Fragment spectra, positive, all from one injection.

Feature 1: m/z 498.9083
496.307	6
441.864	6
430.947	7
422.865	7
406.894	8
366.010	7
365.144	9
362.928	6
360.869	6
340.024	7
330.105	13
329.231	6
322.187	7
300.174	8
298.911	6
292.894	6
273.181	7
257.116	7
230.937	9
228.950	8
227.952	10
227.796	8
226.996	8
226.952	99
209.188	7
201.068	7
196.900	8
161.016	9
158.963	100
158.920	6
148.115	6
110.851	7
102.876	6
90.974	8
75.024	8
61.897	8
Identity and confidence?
Reads as inorganic or metal-containing ion. This scan alone may not settle the call. Estimated probability 0.68. It comes off at 9.5 min.

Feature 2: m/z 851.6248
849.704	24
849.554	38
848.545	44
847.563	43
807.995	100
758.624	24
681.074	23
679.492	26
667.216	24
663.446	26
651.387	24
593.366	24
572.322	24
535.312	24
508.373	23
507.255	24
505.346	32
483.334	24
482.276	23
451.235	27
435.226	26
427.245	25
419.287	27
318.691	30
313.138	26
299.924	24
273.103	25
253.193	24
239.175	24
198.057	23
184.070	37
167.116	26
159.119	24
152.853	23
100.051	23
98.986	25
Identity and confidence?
Tentative composition C48H88N2O8P+. It comes off at 7.0 min.

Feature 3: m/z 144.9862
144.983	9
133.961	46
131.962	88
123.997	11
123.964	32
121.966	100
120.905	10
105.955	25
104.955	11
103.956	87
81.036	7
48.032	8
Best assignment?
Reads as inorganic or metal-containing ion. Estimated probability 0.80. It comes off at 8.4 min.

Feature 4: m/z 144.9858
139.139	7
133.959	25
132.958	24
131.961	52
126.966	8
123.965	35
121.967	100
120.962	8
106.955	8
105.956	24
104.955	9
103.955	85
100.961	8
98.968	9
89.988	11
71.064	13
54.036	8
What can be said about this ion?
Reads as inorganic or metal-containing ion. Estimated probability 0.80. It comes off at 9.7 min.

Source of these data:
Source given for the study: LapTop
Instrument: maXis
Study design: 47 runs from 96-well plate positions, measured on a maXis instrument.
Title: LapTop v2
